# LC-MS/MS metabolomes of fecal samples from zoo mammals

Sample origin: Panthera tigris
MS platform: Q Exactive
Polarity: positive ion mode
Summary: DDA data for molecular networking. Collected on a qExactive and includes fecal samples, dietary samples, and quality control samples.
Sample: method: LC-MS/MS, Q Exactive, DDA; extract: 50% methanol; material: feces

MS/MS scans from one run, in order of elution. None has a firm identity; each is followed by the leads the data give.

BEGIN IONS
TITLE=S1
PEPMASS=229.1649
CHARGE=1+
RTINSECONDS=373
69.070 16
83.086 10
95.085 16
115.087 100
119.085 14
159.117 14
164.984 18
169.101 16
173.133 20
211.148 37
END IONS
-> Possibly a dimer of the ion at 115.087. Low-mass fragments fit 115.087 C5H11N2O+. No formula scored well. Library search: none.

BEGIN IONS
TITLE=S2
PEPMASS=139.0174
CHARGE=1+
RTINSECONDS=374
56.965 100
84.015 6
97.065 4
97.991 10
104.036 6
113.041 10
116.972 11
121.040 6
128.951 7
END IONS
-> Likely calcium adduct ion: CaC4H7N2O+.

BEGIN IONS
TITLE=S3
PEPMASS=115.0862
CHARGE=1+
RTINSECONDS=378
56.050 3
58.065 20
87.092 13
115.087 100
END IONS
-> Likely formula C5H10N2O ([M+H]+, ion C5H11N2O+).
Chance of each structure for C5H10N2O [M+H]+: 1,3-Dimethyl-2-imidazolidinone, CN1CCN(C)C1=O (0.34); 1-methylpiperazin-2-one, CN1CCNCC1=O (0.07); none of these (0.59)
Peak formulas, by exact mass: 115.087 = precursor; 87.092 = C4H11N2+ (loss of CO); 58.065 = C3H8N+ (loss of C2H3NO); 56.050 = C3H6N+ (loss of C2H5NO)

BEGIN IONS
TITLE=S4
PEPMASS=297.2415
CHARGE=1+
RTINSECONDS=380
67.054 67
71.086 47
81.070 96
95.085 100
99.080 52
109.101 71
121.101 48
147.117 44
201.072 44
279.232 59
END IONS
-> A weak lead: FA 18:1;O2, C18H34O4, [M+H-H2O]+.
Peak formulas, by exact mass: 279.232 = C18H31O2+ (loss of H2O); 147.117 = C11H15+; 121.101 = C9H13+; 109.101 = C8H13+; 99.080 = C6H11O+; 95.085 = C7H11+; 81.070 = C6H9+; 71.086 = C5H11+; 67.054 = C5H7+

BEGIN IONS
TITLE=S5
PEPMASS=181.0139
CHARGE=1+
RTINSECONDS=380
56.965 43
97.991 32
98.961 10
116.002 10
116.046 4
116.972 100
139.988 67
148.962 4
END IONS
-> Reads as inorganic or metal-containing ion.

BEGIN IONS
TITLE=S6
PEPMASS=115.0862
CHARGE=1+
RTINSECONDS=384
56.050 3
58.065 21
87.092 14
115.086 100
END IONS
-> Likely formula C5H10N2O ([M+H]+, ion C5H11N2O+).
Chance of each structure for C5H10N2O [M+H]+: 1,3-Dimethyl-2-imidazolidinone, CN1CCN(C)C1=O (0.34); 1-methylpiperazin-2-one, CN1CCNCC1=O (0.07); none of these (0.59)
Peak formulas, by exact mass: 115.086 = precursor; 87.092 = C4H11N2+ (loss of CO); 58.065 = C3H8N+ (loss of C2H3NO); 56.050 = C3H6N+ (loss of C2H5NO)

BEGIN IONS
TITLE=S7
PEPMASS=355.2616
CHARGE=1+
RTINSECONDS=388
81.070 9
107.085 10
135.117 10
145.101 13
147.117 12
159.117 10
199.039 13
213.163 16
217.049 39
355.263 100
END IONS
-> Low-mass fragments fit 159.117 C12H15+, 147.117 C11H15+, 145.101 C11H13+, 135.117 C10H15+, 107.085 C8H11+, 81.070 C6H9+. No formula scored well. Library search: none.

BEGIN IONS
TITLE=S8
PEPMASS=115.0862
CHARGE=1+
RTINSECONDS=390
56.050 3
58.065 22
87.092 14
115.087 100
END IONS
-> Likely formula C5H10N2O ([M+H]+, ion C5H11N2O+).
Chance of each structure for C5H10N2O [M+H]+: 1,3-Dimethyl-2-imidazolidinone, CN1CCN(C)C1=O (0.34); 1-methylpiperazin-2-one, CN1CCNCC1=O (0.07); none of these (0.59)
Peak formulas, by exact mass: 115.087 = precursor; 87.092 = C4H11N2+ (loss of CO); 58.065 = C3H8N+ (loss of C2H3NO); 56.050 = C3H6N+ (loss of C2H5NO)

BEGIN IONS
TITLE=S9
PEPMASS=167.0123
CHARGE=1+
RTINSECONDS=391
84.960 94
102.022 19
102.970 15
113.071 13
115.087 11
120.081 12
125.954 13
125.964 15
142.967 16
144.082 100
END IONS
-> Likely calcium adduct ion: CaC5H7N2O2+.

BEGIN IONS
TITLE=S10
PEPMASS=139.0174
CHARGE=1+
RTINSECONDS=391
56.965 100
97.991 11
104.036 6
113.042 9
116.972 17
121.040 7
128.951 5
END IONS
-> Likely calcium adduct ion: CaC4H7N2O+.

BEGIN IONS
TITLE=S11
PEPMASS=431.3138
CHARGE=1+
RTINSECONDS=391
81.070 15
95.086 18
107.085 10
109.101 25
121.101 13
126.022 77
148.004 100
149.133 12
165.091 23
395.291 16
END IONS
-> Ion formula probably C27H43O4+.

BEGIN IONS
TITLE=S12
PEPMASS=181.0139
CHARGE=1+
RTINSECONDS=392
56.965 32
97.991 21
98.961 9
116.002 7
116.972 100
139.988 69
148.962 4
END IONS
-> Reads as inorganic or metal-containing ion.

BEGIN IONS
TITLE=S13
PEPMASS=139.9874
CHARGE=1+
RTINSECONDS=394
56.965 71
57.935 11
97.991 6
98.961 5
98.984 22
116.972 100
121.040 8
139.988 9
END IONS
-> Reads as inorganic or metal-containing ion.

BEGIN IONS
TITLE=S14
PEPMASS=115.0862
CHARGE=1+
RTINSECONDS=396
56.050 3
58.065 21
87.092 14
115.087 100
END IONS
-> [M+H]+ of C5H10N2O; best candidate, uncertain: 1,3-Dimethyl-2-imidazolidinone, CN1CCN(C)C1=O.
Chance of each structure for C5H10N2O [M+H]+: 1,3-Dimethyl-2-imidazolidinone, CN1CCN(C)C1=O (0.68); 1-methylpiperazin-2-one, CN1CCNCC1=O (0.07); none of these (0.25)
Peak formulas, by exact mass: 115.087 = precursor; 87.092 = C4H11N2+ (loss of CO); 58.065 = C3H8N+ (loss of C2H3NO); 56.050 = C3H6N+ (loss of C2H5NO)

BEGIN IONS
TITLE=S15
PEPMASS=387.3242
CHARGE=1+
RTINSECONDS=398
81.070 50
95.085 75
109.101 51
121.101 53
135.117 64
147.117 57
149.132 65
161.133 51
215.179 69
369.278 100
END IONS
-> Composition C26H43O2+; not identified further.
Chance of each structure for C26H42O2 [M+H]+: CC(=O)CCCC(C)C1CCC2C3CC=C4CC(O)CCC4(C)C3CCC12C (0.08); CCC(=O)CCC(C)C1CCC2C3CC=C4CC(O)CCC4(C)C3CCC12C (0.06); none of these (0.86)
Peak formulas, by exact mass: 215.179 = C16H23+; 161.133 = C12H17+; 149.132 = C11H17+; 147.117 = C11H15+; 135.117 = C10H15+; 121.101 = C9H13+; 109.101 = C8H13+; 95.085 = C7H11+; 81.070 = C6H9+

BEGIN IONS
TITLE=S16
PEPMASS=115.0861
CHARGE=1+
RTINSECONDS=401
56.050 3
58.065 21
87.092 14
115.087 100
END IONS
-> [M+H]+ of C5H10N2O; best candidate, uncertain: 1,3-Dimethyl-2-imidazolidinone, CN1CCN(C)C1=O.
Chance of each structure for C5H10N2O [M+H]+: 1,3-Dimethyl-2-imidazolidinone, CN1CCN(C)C1=O (0.68); 1-methylpiperazin-2-one, CN1CCNCC1=O (0.07); none of these (0.25)
Peak formulas, by exact mass: 115.087 = precursor; 87.092 = C4H11N2+ (loss of CO); 58.065 = C3H8N+ (loss of C2H3NO); 56.050 = C3H6N+ (loss of C2H5NO)

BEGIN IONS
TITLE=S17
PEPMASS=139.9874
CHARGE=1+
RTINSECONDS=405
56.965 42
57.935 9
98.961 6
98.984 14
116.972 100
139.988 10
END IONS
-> Reads as inorganic or metal-containing ion.

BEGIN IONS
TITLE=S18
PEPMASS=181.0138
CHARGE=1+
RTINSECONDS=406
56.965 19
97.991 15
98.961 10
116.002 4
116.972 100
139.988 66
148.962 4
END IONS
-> Reads as inorganic or metal-containing ion.

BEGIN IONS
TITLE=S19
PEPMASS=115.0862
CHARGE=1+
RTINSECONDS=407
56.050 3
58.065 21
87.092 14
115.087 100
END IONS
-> Likely formula C5H10N2O ([M+H]+, ion C5H11N2O+).
Chance of each structure for C5H10N2O [M+H]+: 1,3-Dimethyl-2-imidazolidinone, CN1CCN(C)C1=O (0.34); 1-methylpiperazin-2-one, CN1CCNCC1=O (0.07); none of these (0.59)
Peak formulas, by exact mass: 115.087 = precursor; 87.092 = C4H11N2+ (loss of CO); 58.065 = C3H8N+ (loss of C2H3NO); 56.050 = C3H6N+ (loss of C2H5NO)

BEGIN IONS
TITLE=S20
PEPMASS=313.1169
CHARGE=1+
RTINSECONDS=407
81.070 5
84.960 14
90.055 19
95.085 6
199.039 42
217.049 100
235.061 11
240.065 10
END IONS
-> Candidate ion formulas, none certain: C17H17N2O4+, score 0.64. Top candidate: [M+H]+ of C17H16N2O4. Under C17H17N2O4+: fragments: 240.065 C14H10NO3+, 217.049 C12H9O4+, 199.039 C12H7O3+, 95.085 C7H11+, 90.055 C3H8NO2+, 81.070 C6H9+. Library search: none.

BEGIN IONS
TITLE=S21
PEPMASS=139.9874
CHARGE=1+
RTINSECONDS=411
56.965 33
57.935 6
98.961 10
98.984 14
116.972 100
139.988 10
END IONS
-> Reads as inorganic or metal-containing ion.

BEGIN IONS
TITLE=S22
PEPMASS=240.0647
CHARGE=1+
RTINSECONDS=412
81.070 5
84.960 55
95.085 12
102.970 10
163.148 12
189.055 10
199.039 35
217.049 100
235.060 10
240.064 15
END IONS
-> Likely calcium adduct ion: CaC8H14N3O3+.

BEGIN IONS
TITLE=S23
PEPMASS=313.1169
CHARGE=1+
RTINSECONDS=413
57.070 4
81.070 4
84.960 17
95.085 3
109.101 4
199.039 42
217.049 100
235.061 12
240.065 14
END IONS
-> Candidate ion formulas, none certain: C17H17N2O4+, score 0.75. Top candidate: [M+H]+ of C17H16N2O4. Under C17H17N2O4+: fragments: 240.065 C14H10NO3+, 217.049 C12H9O4+, 199.039 C12H7O3+, 81.070 C6H9+. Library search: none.

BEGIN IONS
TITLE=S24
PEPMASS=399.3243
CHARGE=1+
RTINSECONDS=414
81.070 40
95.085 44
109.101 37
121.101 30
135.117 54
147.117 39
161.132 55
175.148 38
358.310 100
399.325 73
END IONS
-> Likely formula C27H46O4 ([M+H-2H2O]+, ion C27H43O2+). Class: Steroids and steroid derivatives.
Chance of each structure: 3beta,7beta-Dihydroxy-5beta-cholestan-26-oic acid, CC(CCCC(C)C1CCC2C3C(O)CC4CC(O)CCC4(C)C3CCC12C)C(=O)O as [M+H-2H2O]+ (0.21); 3-hydroxy-5-cholestenoic acid, CC(CCCC(C)C1CCC2C3CC=C4CC(O)CCC4(C)C3CCC12C)C(=O)O as [M+H-H2O]+ (0.20); none of these (0.59)
Peak formulas, by exact mass: 399.325 = precursor; 175.148 = C13H19+; 161.132 = C12H17+; 147.117 = C11H15+; 135.117 = C10H15+; 121.101 = C9H13+; 109.101 = C8H13+; 95.085 = C7H11+; 81.070 = C6H9+

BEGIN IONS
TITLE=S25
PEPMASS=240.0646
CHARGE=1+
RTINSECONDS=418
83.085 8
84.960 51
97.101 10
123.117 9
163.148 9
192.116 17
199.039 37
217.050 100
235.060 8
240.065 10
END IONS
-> Likely calcium adduct ion: CaC8H14N3O3+.

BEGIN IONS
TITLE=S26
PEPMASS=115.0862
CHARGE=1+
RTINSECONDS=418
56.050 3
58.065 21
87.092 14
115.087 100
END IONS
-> Likely formula C5H10N2O ([M+H]+, ion C5H11N2O+).
Chance of each structure for C5H10N2O [M+H]+: 1,3-Dimethyl-2-imidazolidinone, CN1CCN(C)C1=O (0.34); 1-methylpiperazin-2-one, CN1CCNCC1=O (0.07); none of these (0.59)
Peak formulas, by exact mass: 115.087 = precursor; 87.092 = C4H11N2+ (loss of CO); 58.065 = C3H8N+ (loss of C2H3NO); 56.050 = C3H6N+ (loss of C2H5NO)

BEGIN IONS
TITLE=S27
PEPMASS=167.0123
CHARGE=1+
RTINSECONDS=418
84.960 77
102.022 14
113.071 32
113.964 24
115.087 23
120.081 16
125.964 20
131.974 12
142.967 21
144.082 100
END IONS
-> Reads as inorganic or metal-containing ion. This scan alone may not settle the call.

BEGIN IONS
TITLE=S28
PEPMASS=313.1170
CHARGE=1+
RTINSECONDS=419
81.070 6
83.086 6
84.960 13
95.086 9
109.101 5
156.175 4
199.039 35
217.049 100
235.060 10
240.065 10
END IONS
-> Candidate ion formulas, none certain: C17H17N2O4+, score 0.63. Top candidate: [M+H]+ of C17H16N2O4. Under C17H17N2O4+: assigned ions: 240.065 C14H10NO3+, 217.049 C12H9O4+, 199.039 C12H7O3+, 95.086 C7H11+, 83.086 C6H11+, 81.070 C6H9+. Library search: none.

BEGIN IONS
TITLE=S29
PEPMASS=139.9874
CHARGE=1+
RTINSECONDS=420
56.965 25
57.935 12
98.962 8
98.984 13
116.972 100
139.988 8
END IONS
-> Reads as inorganic or metal-containing ion.

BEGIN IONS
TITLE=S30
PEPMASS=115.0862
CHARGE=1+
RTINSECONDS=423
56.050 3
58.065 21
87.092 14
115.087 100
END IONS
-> Likely formula C5H10N2O ([M+H]+, ion C5H11N2O+).
Chance of each structure for C5H10N2O [M+H]+: 1,3-Dimethyl-2-imidazolidinone, CN1CCN(C)C1=O (0.34); 1-methylpiperazin-2-one, CN1CCNCC1=O (0.07); none of these (0.59)
Peak formulas, by exact mass: 115.087 = precursor; 87.092 = C4H11N2+ (loss of CO); 58.065 = C3H8N+ (loss of C2H3NO); 56.050 = C3H6N+ (loss of C2H5NO)
